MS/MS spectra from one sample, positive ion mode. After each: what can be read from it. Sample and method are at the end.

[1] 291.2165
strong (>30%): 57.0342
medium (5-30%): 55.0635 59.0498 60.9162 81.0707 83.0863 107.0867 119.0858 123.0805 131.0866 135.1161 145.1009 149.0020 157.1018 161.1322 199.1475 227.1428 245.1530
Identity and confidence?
Likely formula C15H30O5 ([M+H]+, ion C15H31O5+). Estimated probability 0.87. RT 6.5 min.
Chance of each structure for C15H30O5 [M+H]+: C=CCOCC(C)OCC(C)OCC(C)OCC(C)O (0.31) | none of these (0.69)
Peaks: 57.0342 = C3H5O+ | 59.0498 = C3H7O+ | 81.0707 = C6H9+ | 83.0863 = C6H11+ | 119.0858 = C9H11+ | 123.0805 = C8H11O+ | 131.0866 = C10H11+ | 135.1161 = C10H15+ | 145.1009 = C11H13+ | 157.1018 = C12H13+ | 161.1322 = C12H17+

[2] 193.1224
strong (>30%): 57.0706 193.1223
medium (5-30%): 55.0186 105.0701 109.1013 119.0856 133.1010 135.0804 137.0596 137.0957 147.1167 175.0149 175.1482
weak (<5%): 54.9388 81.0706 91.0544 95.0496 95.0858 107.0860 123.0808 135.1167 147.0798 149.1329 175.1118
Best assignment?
Likely formula C12H16O2 ([M+H]+, ion C12H17O2+). Estimated probability 0.72. RT 7.7 min.
Peaks: 55.0186 = C3H3O+ | 57.0706 = C4H9+ | 81.0706 = C6H9+ | 91.0544 = C7H7+ | 95.0496 = C6H7O+ | 95.0858 = C7H11+ | 105.0701 = C8H9+ | 107.0860 = C8H11+ | 109.1013 = C8H13+ | 119.0856 = C9H11+ | 133.1010 = C10H13+ | 135.0804 = C9H11O+ | 135.1167 = C10H15+ | 137.0596 = C8H9O2+ | 137.0957 = C9H13O+ | 147.0798 = C10H11O+ | 147.1167 = C11H15+ | 149.1329 = C11H17+ | 175.1118 = C12H15O+ | 193.1223 = precursor

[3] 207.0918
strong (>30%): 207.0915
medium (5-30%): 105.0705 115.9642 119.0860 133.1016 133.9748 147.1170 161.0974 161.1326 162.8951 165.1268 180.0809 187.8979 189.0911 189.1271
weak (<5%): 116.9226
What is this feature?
Composition C14H11N2+; not identified further. A better scan would help confirm this. RT 7.1 min.

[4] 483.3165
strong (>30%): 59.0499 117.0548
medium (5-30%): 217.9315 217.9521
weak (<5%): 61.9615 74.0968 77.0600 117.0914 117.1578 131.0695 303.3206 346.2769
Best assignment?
Ion formula probably C23H47O10+. Estimated probability 0.57. RT 6.6 min.
Chance of each structure for C23H46O10 [M+H]+: CC(CO)OCC(C)OCC(C)OCC(C)OCC(C)OCC(C)OCC(C)OCC(=O)O (in silico) (0.09) | CC(O)COC(C)COC(C)COC(C)COC(C)COC(C)COC(C)COCC(=O)O (in silico) (0.03) | none of these (0.88)
Peaks: 59.0499 = C3H7O+ | 117.0548 = C5H9O3+

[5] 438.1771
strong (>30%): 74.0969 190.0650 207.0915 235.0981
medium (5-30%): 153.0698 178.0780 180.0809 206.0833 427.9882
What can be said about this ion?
Ion formula probably C22H24N5O5+. Estimated probability 0.57. RT 6.2 min.
Peaks: 74.0969 = C4H12N+ | 153.0698 = C12H9+ | 180.0809 = C13H10N+ | 190.0650 = C14H8N+ | 206.0833 = C14H10N2+• | 207.0915 = C14H11N2+ | 235.0981 = C14H11N4+

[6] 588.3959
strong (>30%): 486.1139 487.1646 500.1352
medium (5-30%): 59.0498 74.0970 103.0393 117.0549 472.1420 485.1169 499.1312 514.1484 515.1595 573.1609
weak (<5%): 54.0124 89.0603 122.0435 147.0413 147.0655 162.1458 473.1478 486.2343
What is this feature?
Composition C27H58NO12+; not identified further. A better scan would help confirm this. RT 6.8 min.

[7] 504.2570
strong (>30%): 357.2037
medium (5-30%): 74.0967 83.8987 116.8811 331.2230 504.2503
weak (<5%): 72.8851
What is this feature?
Likely formula C25H39NO8 ([M+Na]+, ion C25H39NNaO8+). This ion alone may not settle the call. Estimated probability 0.76. RT 7.2 min.
Peaks: 74.0967 = C4H12N+ | 357.2037 = C20H30NaO4+

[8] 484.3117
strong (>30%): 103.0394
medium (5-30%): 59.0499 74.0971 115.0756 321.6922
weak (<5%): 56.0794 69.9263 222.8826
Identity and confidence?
By mass alone: 115.0756 C6H11O2+, 103.0394 C4H7O3+. Ranked ion formulas (unconfirmed): C22H46NO10+ (score 0.38, explains 43%). RT 6.2 min.

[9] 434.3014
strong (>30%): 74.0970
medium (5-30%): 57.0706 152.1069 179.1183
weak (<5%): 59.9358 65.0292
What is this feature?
Ranked ion formulas (unconfirmed): C24H40N3O4+ (score 0.70, explains 69%). The first would be C24H39N3O4 as [M+H]+. Under C24H40N3O4+: assigned ions: 179.1183 C10H15N2O+, 152.1069 C9H14NO+, 74.0970 C4H12N+, 57.0706 C4H9+. RT 7.4 min.

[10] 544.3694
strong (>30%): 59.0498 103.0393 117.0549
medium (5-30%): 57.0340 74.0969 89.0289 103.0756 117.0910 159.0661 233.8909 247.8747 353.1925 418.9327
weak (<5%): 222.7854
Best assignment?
Ion formula probably C25H54NO11+. Estimated probability 0.66. RT 6.8 min.
Peaks: 57.0340 = C3H5O+ | 59.0498 = C3H7O+ | 103.0393 = C4H7O3+ | 103.0756 = C5H11O2+ | 117.0549 = C5H9O3+ | 117.0910 = C6H13O2+ | 159.0661 = C7H11O4+

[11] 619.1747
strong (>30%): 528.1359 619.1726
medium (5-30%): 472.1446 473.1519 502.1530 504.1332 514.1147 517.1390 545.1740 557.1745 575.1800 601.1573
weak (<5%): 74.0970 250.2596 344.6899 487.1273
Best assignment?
Ranked ion formulas (unconfirmed): C32H31N2O9S+ (score 0.25, explains 79%). RT 6.6 min.

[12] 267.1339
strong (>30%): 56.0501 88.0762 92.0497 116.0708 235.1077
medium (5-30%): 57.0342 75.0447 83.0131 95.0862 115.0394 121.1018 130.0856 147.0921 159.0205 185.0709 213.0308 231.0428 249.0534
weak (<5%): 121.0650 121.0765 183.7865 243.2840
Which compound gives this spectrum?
Likely formula C13H18N2O4 ([M+H]+, ion C13H19N2O4+). Estimated probability 0.86. RT 6.7 min.
Peaks: 56.0501 = C3H6N+ | 57.0342 = C3H5O+ | 75.0447 = C3H7O2+ | 83.0131 = C4H3O2+ | 88.0762 = C4H10NO+ | 92.0497 = C6H6N+ | 95.0862 = C7H11+ | 115.0394 = C5H7O3+ | 116.0708 = C5H10NO2+ | 121.0650 = C8H9O+ | 121.0765 = C7H9N2+ | 121.1018 = C9H13+ | 130.0856 = C6H12NO2+ | 147.0921 = C9H11N2+ | 185.0709 = C11H9N2O+ | 235.1077 = C12H15N2O3+

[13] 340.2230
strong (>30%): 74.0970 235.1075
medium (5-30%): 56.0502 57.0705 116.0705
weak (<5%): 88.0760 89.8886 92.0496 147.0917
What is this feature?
By mass alone: 116.0705 C5H10NO2+, 74.0970 C4H12N+. Ranked ion formulas (unconfirmed): C17H30N3O4+ (score 0.46, explains 49%). RT 6.7 min.

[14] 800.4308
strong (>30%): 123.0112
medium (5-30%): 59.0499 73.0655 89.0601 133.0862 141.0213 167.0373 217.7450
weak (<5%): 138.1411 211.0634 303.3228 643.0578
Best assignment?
By mass alone: 133.0862 C6H13O3+, 89.0601 C4H9O2+. RT 6.0 min.

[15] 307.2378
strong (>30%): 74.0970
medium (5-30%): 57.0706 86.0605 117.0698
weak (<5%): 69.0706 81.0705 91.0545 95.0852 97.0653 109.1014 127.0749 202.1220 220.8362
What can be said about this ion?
Ion formula probably C18H31N2O2+. Estimated probability 0.54. RT 6.9 min.
Peaks: 57.0706 = C4H9+ | 74.0970 = C4H12N+ | 86.0605 = C4H8NO+ | 91.0545 = C7H7+ | 117.0698 = C9H9+

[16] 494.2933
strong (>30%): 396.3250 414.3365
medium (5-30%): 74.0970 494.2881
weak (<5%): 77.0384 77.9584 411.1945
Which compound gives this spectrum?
Ion formula probably C27H44NO5S+. Estimated probability 0.66. RT 6.0 min.
Peaks: 74.0970 = C4H12N+ | 414.3365 = C27H44NO2+

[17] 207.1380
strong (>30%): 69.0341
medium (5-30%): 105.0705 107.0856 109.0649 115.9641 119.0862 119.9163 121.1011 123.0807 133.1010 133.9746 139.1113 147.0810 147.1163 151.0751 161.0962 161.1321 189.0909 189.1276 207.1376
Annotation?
Likely formula C13H18O2 ([M+H]+, ion C13H19O2+). Estimated probability 0.83. RT 6.5 min.
Chance of each structure for C13H18O2 [M+H]+: alpha-3-Oxo-damascone, CC=CC(=O)C1C(C)=CC(=O)CC1(C)C (0.26) | CC=CC(=O)C1C(C)(C)CC=C2OC21C (0.04) | CC=CC(=O)C12OC(C=C1C)CC2(C)C (0.03) | none of these (0.67)
Peaks: 69.0341 = C4H5O+ | 105.0705 = C8H9+ | 107.0856 = C8H11+ | 109.0649 = C7H9O+ | 119.0862 = C9H11+ | 121.1011 = C9H13+ | 123.0807 = C8H11O+ | 133.1010 = C10H13+ | 139.1113 = C9H15O+ | 147.0810 = C10H11O+ | 147.1163 = C11H15+ | 151.0751 = C9H11O2+ | 161.0962 = C11H13O+ | 161.1321 = C12H17+ | 189.1276 = C13H17O+ | 207.1376 = precursor

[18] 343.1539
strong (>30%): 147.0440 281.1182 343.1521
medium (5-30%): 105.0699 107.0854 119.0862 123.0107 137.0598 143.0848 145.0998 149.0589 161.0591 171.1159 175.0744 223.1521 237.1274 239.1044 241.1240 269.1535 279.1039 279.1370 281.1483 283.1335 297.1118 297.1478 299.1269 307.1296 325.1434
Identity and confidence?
Precursor loses H2O to 325.1434, CH2O2 to 297.1478, C2H6O to 297.1118. Ranked ion formulas (unconfirmed): C20H23O5+ (score 0.95, explains 51%). Under C20H23O5+: peaks explained: 325.1434 C20H21O4+, 297.1118 C18H17O4+, 283.1335 C18H19O3+, 281.1182 C18H17O3+, 269.1535 C18H21O2+, 237.1274 C17H17O+, 161.0591 C10H9O2+, 149.0589 C9H9O2+, 147.0440 C9H7O2+, 143.0848 C11H11+, 137.0598 C8H9O2+, 119.0862 C9H11+, 107.0854 C8H11+, 105.0699 C8H9+. RT 6.1 min.

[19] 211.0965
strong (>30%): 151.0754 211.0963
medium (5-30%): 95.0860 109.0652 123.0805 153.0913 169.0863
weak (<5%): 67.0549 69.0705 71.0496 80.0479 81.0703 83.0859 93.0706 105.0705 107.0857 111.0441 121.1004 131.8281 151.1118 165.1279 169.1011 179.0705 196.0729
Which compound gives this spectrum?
Likely formula C11H14O4 ([M+H]+, ion C11H15O4+). Estimated probability 0.75. RT 7.0 min.
Peaks: 67.0549 = C5H7+ | 69.0705 = C5H9+ | 71.0496 = C4H7O+ | 81.0703 = C6H9+ | 83.0859 = C6H11+ | 93.0706 = C7H9+ | 95.0860 = C7H11+ | 105.0705 = C8H9+ | 107.0857 = C8H11+ | 109.0652 = C7H9O+ | 111.0441 = C6H7O2+ | 121.1004 = C9H13+ | 123.0805 = C8H11O+ | 151.0754 = C9H11O2+ | 153.0913 = C9H13O2+ | 169.0863 = C9H13O3+ | 179.0705 = C10H11O3+ | 196.0729 = C10H12O4+• | 211.0963 = precursor

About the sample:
Source given for the study: environmental samples
Instrument: Q Exactive HF
Preparation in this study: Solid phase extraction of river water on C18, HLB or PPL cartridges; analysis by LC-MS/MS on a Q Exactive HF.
Material: river water dissolved organic matter
Extract: HLB solid phase extraction
Title: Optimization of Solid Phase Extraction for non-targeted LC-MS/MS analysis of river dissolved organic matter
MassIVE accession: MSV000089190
